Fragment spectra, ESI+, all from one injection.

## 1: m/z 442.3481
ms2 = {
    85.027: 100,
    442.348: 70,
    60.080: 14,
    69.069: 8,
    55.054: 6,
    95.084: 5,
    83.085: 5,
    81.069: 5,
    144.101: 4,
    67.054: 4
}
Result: Tentative composition C25H48NO5+. A better scan would help confirm this. Estimated probability 0.79. tR 6.0 min.
Peak formulas, by exact mass: 55.054 = C4H7+; 60.080 = C3H10N+; 69.069 = C5H9+; 81.069 = C6H9+; 83.085 = C6H11+; 85.027 = C4H5O2+; 95.084 = C7H11+; 144.101 = C7H14NO2+; 442.348 = C25H48NO5+ precursor

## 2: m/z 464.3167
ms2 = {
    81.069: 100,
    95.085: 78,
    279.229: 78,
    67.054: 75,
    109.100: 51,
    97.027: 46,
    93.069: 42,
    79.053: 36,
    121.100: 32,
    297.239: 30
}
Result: Tentative composition C23H46NO8+. A better scan would help confirm this. Estimated probability 0.76. tR 6.0 min.
Peak formulas, by exact mass: 67.054 = C5H7+; 79.053 = C6H7+; 81.069 = C6H9+; 93.069 = C7H9+; 95.085 = C7H11+; 97.027 = C5H5O2+; 109.100 = C8H13+; 121.100 = C9H13+; 297.239 = C18H33O3+

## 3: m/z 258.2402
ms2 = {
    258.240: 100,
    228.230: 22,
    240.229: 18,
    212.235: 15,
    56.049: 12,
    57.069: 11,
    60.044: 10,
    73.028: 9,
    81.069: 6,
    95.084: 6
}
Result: Tentative composition C15H32NO2+. A better scan would help confirm this. Estimated probability 0.71. tR 6.0 min.
Peak formulas, by exact mass: 56.049 = C3H6N+; 57.069 = C4H9+; 60.044 = C2H6NO+; 73.028 = C3H5O2+; 81.069 = C6H9+; 95.084 = C7H11+; 212.235 = C14H30N+; 228.230 = C14H30NO+; 240.229 = C15H30NO+; 258.240 = C15H32NO2+ precursor

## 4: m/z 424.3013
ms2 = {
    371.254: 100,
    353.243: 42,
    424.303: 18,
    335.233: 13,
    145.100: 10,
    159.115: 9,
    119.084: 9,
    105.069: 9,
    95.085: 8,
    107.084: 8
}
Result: [M+NH4]+ of C24H38O5; best candidate, uncertain: 3-Dehydrocholic acid, CC(CCC(=O)O)C1CCC2C3C(O)CC4CC(=O)CCC4(C)C3CC(O)C12C. Class: Steroids and steroid derivatives. Estimated probability 0.53. tR 6.0 min.
Structure candidates for C24H38O5 [M+NH4]+, most likely first: 3-Dehydrocholic acid, CC(CCC(=O)O)C1CCC2C3C(O)CC4CC(=O)CCC4(C)C3CC(O)C12C (53%); 6alpha,7alpha-Dihydroxy-3-oxo-5beta-cholan-24-oic Acid, CC(CCC(=O)O)C1CCC2C3C(O)C(O)C4CC(=O)CCC4(C)C3CCC12C (6%); 6beta,12alpha-Dihydroxy-3-oxo-5beta-cholan-24-oic Acid, CC(CCC(=O)O)C1CCC2C3CC(O)C4CC(=O)CCC4(C)C3CC(O)C12C (5%); CC(CCC(=O)O)C1CCC2C3CCC4CC(O)CC(=O)C4(C)C3CC(O)C12C (5%); none of these (31%)
Peak formulas, by exact mass: 95.085 = C7H11+; 105.069 = C8H9+; 107.084 = C8H11+; 119.084 = C9H11+; 145.100 = C11H13+; 159.115 = C12H15+; 335.233 = C24H31O+; 353.243 = C24H33O2+; 371.254 = C24H35O3+; 424.303 = C24H42NO5+ precursor

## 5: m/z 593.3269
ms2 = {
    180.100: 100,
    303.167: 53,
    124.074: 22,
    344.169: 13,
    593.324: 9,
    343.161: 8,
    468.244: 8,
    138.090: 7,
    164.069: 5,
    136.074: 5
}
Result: [M+H]+ of C33H44N4O6, probably Urobilinogen, CCC1=C(C)C(Cc2[nH]c(Cc3[nH]c(CC4NC(=O)C(C)=C4CC)c(C)c3CCC(=O)O)c(CCC(=O)O)c2C)NC1=O. Estimated probability 0.71. tR 6.0 min.
Structure candidates for C33H44N4O6 [M+H]+, most likely first: Urobilinogen, CCC1=C(C)C(Cc2[nH]c(Cc3[nH]c(CC4NC(=O)C(C)=C4CC)c(C)c3CCC(=O)O)c(CCC(=O)O)c2C)NC1=O (71%); CCC1=C(C)C(Cc2[nH]c(Cc3[nH]c(CC4NC(=O)C(CC)=C4C)c(C)c3CCC(=O)O)c(CCC(=O)O)c2C)NC1=O (6%); none of these (23%)
Peak formulas, by exact mass: 468.244 = C26H34N3O5+

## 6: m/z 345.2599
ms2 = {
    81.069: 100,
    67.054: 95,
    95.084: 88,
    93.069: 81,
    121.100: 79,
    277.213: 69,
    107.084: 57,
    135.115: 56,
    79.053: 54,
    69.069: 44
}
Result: Tentative composition C19H37O5+. This ion alone may not settle the call. Estimated probability 0.67. tR 6.0 min.
Peak formulas, by exact mass: 67.054 = C5H7+; 69.069 = C5H9+; 79.053 = C6H7+; 81.069 = C6H9+; 93.069 = C7H9+; 95.084 = C7H11+; 107.084 = C8H11+; 121.100 = C9H13+; 135.115 = C10H15+; 277.213 = C18H29O2+

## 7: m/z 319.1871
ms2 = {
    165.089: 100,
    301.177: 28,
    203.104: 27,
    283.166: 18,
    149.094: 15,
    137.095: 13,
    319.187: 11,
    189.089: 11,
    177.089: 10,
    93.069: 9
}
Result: Likely formula C19H26O4 ([M+H]+, ion C19H27O4+). A better scan would help confirm this. Estimated probability 0.72. tR 6.0 min.
Peak formulas, by exact mass: 93.069 = C7H9+; 137.095 = C9H13O+; 149.094 = C10H13O+; 165.089 = C10H13O2+; 177.089 = C11H13O2+; 189.089 = C12H13O2+; 203.104 = C13H15O2+; 283.166 = C19H23O2+; 301.177 = C19H25O3+; 319.187 = C19H27O4+ precursor

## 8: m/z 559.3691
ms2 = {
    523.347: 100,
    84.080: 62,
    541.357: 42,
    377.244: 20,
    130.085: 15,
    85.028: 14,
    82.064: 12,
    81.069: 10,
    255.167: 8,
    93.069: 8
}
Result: Tentative composition C32H51N2O6+. Estimated probability 0.78. tR 6.0 min.
Peak formulas, by exact mass: 81.069 = C6H9+; 82.064 = C5H8N+; 84.080 = C5H10N+; 85.028 = C4H5O2+; 93.069 = C7H9+; 130.085 = C6H12NO2+; 377.244 = C21H33N2O4+; 523.347 = C32H47N2O4+

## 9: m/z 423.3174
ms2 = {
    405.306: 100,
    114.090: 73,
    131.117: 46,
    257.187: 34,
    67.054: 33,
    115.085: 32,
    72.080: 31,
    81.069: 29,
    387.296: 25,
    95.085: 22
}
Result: Likely formula C24H42N2O4 ([M+H]+, ion C24H43N2O4+). A better scan would help confirm this. Estimated probability 0.76. tR 6.0 min.
Peak formulas, by exact mass: 67.054 = C5H7+; 72.080 = C4H10N+; 81.069 = C6H9+; 95.085 = C7H11+; 114.090 = C6H12NO+; 115.085 = C5H11N2O+; 131.117 = C6H15N2O+; 257.187 = C13H25N2O3+; 405.306 = C24H41N2O3+

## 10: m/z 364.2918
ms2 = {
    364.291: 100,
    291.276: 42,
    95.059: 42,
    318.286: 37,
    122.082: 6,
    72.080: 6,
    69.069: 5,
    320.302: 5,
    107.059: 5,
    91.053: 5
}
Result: Tentative composition C21H38N3O2+. Estimated probability 0.71. tR 6.0 min.
Structure candidates for C21H37N3O2 [M+H]+, most likely first: CCCCCCCCCCCCCCC1NC(C(=O)O)Cc2[nH]cnc21 (in silico) (12%); none of these (88%)
Peak formulas, by exact mass: 69.069 = C5H9+; 72.080 = C4H10N+; 91.053 = C7H7+; 95.059 = C5H7N2+; 107.059 = C6H7N2+; 291.276 = C19H35N2+; 320.302 = C20H38N3+

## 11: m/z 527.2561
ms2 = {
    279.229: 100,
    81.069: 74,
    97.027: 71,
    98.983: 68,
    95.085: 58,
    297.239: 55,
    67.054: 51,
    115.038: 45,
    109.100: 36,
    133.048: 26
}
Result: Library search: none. Tentative formulas, best first: C28H40NaO8+ (100% of fragment height). tR 6.0 min.

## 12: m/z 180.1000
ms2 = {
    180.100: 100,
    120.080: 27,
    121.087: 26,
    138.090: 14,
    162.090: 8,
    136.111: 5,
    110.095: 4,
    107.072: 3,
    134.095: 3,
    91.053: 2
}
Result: Tentative composition C10H14NO2+. A better scan would help confirm this. Estimated probability 0.78. tR 6.0 min.
Peak formulas, by exact mass: 91.053 = C7H7+; 110.095 = C7H12N+; 120.080 = C8H10N+; 134.095 = C9H12N+; 136.111 = C9H14N+; 138.090 = C8H12NO+; 162.090 = C10H12NO+; 180.100 = C10H14NO2+ precursor

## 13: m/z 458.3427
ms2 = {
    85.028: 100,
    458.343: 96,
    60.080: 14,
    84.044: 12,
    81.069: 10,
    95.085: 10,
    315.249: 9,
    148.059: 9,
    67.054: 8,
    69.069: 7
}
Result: Tentative composition C25H48NO6+. This spectrum alone may not be enough to confirm it. Estimated probability 0.52. tR 6.0 min.
Peak formulas, by exact mass: 60.080 = C3H10N+; 67.054 = C5H7+; 69.069 = C5H9+; 81.069 = C6H9+; 84.044 = C4H6NO+; 85.028 = C4H5O2+; 95.085 = C7H11+; 148.059 = C5H10NO4+; 458.343 = C25H48NO6+ precursor

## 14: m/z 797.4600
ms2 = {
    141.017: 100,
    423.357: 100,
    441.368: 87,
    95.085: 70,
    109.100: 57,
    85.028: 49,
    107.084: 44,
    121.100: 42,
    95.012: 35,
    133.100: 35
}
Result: Tentative composition C42H69O14+. A better scan would help confirm this. Estimated probability 0.52. tR 6.1 min.
Structure candidates for C42H68O14 [M+H]+, most likely first: Soyasaponin III, CC1(C)CC(O)C2(C)CCC3(C)C(=CCC4C5(C)CCC(OC6OC(C(=O)O)C(O)C(O)C6OC6OC(CO)C(O)C(O)C6O)C(C)(CO)C5CCC43C)C2C1 (13%); none of these (87%)
Peak formulas, by exact mass: 85.028 = C4H5O2+; 95.012 = C5H3O2+; 95.085 = C7H11+; 107.084 = C8H11+; 109.100 = C8H13+; 121.100 = C9H13+; 133.100 = C10H13+; 141.017 = C6H5O4+; 423.357 = C30H47O+; 441.368 = C30H49O2+

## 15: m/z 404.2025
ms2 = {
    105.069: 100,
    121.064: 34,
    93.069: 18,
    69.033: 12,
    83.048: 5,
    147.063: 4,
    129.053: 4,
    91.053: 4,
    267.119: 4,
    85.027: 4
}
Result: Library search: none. Tentative formulas, best first: C17H30N3O8+ (100% of fragment height); C21H30N3O3S+ (100% of fragment height). tR 6.1 min.

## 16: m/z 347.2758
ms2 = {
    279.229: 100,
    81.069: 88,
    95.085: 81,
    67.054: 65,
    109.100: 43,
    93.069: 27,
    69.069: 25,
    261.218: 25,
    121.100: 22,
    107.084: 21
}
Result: Likely formula C19H38O5 ([M+H]+, ion C19H39O5+). A better scan would help confirm this. Estimated probability 0.74. tR 6.1 min.
Peak formulas, by exact mass: 67.054 = C5H7+; 69.069 = C5H9+; 81.069 = C6H9+; 93.069 = C7H9+; 95.085 = C7H11+; 107.084 = C8H11+; 109.100 = C8H13+; 121.100 = C9H13+; 261.218 = C18H29O+; 279.229 = C18H31O2+

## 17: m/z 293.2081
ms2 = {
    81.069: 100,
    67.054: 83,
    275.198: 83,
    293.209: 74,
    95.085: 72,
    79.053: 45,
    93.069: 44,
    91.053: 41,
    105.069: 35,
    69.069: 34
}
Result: The ion is C18H29O3+. Class: Fatty Acyls. A better scan would help confirm this. Estimated probability 0.90. tR 6.1 min.
Peak formulas, by exact mass: 67.054 = C5H7+; 69.069 = C5H9+; 79.053 = C6H7+; 81.069 = C6H9+; 91.053 = C7H7+; 93.069 = C7H9+; 95.085 = C7H11+; 105.069 = C8H9+; 275.198 = C18H27O2+; 293.209 = C18H29O3+ precursor

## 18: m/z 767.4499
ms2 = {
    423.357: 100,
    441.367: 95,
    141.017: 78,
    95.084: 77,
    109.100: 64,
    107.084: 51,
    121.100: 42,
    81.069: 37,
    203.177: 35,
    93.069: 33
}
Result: Tentatively Soyasaponin IV, CC1(C)CC(O)C2(C)CCC3(C)C(=CCC4C5(C)CCC(OC6OC(C(=O)O)C(O)C(O)C6OC6OCC(O)C(O)C6O)C(C)(CO)C5CCC43C)C2C1 or a related isomer (C41H66O13, [M+H]+). A better scan would help confirm this. Estimated probability 0.67. tR 6.1 min.
Structure candidates for C41H66O13 [M+H]+, most likely first: Soyasaponin IV, CC1(C)CC(O)C2(C)CCC3(C)C(=CCC4C5(C)CCC(OC6OC(C(=O)O)C(O)C(O)C6OC6OCC(O)C(O)C6O)C(C)(CO)C5CCC43C)C2C1 (13%); none of these (87%)
Peak formulas, by exact mass: 81.069 = C6H9+; 93.069 = C7H9+; 95.084 = C7H11+; 107.084 = C8H11+; 109.100 = C8H13+; 121.100 = C9H13+; 141.017 = C6H5O4+; 203.177 = C15H23+; 423.357 = C30H47O+; 441.367 = C30H49O2+

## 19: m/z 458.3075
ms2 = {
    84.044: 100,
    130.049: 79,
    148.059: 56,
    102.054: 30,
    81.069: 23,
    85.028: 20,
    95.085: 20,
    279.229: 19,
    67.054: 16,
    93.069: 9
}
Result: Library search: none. No formula scored well. By mass alone: 102.054 C4H8NO2+. tR 6.1 min.

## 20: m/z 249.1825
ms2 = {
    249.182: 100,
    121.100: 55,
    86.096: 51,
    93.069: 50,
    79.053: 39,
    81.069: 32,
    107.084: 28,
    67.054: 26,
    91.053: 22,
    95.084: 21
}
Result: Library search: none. Tentative formulas, best first: C11H25N2O4+ (100% of fragment height). By mass alone: 86.096 C5H12N+. tR 6.1 min.

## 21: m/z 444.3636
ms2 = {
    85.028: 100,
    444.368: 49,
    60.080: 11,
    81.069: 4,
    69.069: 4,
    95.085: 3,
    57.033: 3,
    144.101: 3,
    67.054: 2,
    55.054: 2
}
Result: Likely formula C25H49NO5 ([M+H]+, ion C25H50NO5+). A better scan would help confirm this. Estimated probability 0.73. tR 6.2 min.
Peak formulas, by exact mass: 60.080 = C3H10N+; 85.028 = C4H5O2+; 444.368 = C25H50NO5+ precursor

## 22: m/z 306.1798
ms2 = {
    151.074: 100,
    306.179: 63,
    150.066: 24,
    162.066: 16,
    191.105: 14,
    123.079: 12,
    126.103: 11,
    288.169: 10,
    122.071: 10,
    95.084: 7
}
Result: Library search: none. Tentative formulas, best first: C16H24N3O3+ (100% of fragment height). If right, neutral C16H23N3O3, [M+H]+. Under C16H24N3O3+: fragment formulas: 288.169 C16H22N3O2+, 162.066 C8H8N3O+, 150.066 C7H8N3O+, 126.103 C6H12N3+, 122.071 C6H8N3+, 95.084 C7H11+. Neutral losses: H2O to 288.169. tR 6.2 min.

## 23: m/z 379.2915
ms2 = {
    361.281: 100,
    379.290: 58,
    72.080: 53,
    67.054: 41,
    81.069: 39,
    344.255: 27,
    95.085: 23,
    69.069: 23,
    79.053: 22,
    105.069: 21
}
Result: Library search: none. Tentative formulas, best first: C22H39N2O3+ (100% of fragment height). If right, neutral C22H38N2O3, [M+H]+. Under C22H39N2O3+: assigned ions: 361.281 C22H37N2O2+, 344.255 C22H34NO2+, 105.069 C8H9+, 95.085 C7H11+, 81.069 C6H9+, 79.053 C6H7+, 72.080 C4H10N+, 69.069 C5H9+, 67.054 C5H7+. Neutral losses: H2O to 361.281, H2O + NH3 to 344.255. tR 6.2 min.

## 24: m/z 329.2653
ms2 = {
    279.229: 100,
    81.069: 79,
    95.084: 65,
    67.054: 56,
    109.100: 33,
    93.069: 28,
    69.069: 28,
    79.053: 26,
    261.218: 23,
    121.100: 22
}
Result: Likely formula C19H36O4 ([M+H]+, ion C19H37O4+). Estimated probability 0.87. tR 6.2 min.
Peak formulas, by exact mass: 67.054 = C5H7+; 69.069 = C5H9+; 79.053 = C6H7+; 81.069 = C6H9+; 93.069 = C7H9+; 95.084 = C7H11+; 109.100 = C8H13+; 121.100 = C9H13+; 261.218 = C18H29O+; 279.229 = C18H31O2+

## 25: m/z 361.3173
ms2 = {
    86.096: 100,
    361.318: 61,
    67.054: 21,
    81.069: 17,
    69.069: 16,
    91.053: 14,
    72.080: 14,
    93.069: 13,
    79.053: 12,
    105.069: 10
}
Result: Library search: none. Tentative formulas, best first: C23H41N2O+ (93% of fragment height). By mass alone: 86.096 C5H12N+, 72.080 C4H10N+, 69.069 C5H9+. tR 6.2 min.

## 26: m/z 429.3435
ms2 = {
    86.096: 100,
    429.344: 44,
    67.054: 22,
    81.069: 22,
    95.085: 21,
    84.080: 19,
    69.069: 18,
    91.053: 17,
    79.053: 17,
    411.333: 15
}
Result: Tentative composition C22H45N4O4+. A better scan would help confirm this. Estimated probability 0.77. tR 6.2 min.
Peak formulas, by exact mass: 67.054 = C5H7+; 69.069 = C5H9+; 79.053 = C6H7+; 81.069 = C6H9+; 84.080 = C5H10N+; 86.096 = C5H12N+; 91.053 = C7H7+; 95.085 = C7H11+; 411.333 = C22H43N4O3+; 429.344 = C22H45N4O4+ precursor

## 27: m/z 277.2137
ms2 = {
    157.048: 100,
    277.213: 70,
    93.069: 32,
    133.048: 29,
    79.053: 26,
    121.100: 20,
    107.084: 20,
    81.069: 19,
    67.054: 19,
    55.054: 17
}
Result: The ion is C18H29O2+. Estimated probability 1.00. tR 6.2 min.
Peak formulas, by exact mass: 55.054 = C4H7+; 67.054 = C5H7+; 79.053 = C6H7+; 81.069 = C6H9+; 93.069 = C7H9+; 107.084 = C8H11+; 121.100 = C9H13+; 277.213 = C18H29O2+ precursor

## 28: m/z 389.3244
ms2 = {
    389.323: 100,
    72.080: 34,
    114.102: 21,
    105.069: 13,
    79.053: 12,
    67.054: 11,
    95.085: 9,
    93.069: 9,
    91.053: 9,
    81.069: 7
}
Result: Tentative composition C23H41N4O+. Estimated probability 0.70. tR 6.2 min.
Peak formulas, by exact mass: 67.054 = C5H7+; 72.080 = C4H10N+; 79.053 = C6H7+; 81.069 = C6H9+; 91.053 = C7H7+; 93.069 = C7H9+; 95.085 = C7H11+; 105.069 = C8H9+; 114.102 = C5H12N3+

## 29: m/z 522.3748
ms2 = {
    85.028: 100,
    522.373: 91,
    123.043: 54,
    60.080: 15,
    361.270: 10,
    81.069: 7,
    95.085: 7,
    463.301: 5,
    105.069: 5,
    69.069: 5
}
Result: Likely formula C30H51NO6 ([M+H]+, ion C30H52NO6+). Estimated probability 0.80. tR 6.2 min.
Structure candidates for C30H51NO6 [M+H]+, most likely first: C[N+](C)(C)CC(CC(=O)[O-])OC(=O)CCCCCCCCCCCCCCCCc1cc(O)cc(O)c1 (in silico) (13%); CC(CCCCCCCCCCCCCCc1cc(O)cc(O)c1)C(=O)OC(CC(=O)[O-])C[N+](C)(C)C (in silico) (4%); none of these (83%)
Peak formulas, by exact mass: 60.080 = C3H10N+; 69.069 = C5H9+; 81.069 = C6H9+; 85.028 = C4H5O2+; 95.085 = C7H11+; 105.069 = C8H9+; 123.043 = C7H7O2+; 361.270 = C23H37O3+; 463.301 = C27H43O6+; 522.373 = C30H52NO6+ precursor

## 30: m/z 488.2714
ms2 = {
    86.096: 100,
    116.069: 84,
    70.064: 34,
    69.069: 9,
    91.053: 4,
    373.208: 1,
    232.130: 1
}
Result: Tentative composition C26H38N3O6+. Class: Carboxylic acids and derivatives. A better scan would help confirm this. Estimated probability 0.87. tR 6.3 min.
Peak formulas, by exact mass: 69.069 = C5H9+; 70.064 = C4H8N+; 86.096 = C5H12N+; 91.053 = C7H7+; 116.069 = C5H10NO2+

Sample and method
Organism: Mus musculus
Acquired on: Q Exactive
Method: Q Exactive
Material: feces
Strain: C57BL/6J
Project: Hyperglycemic Gut Antibiotic Resilience
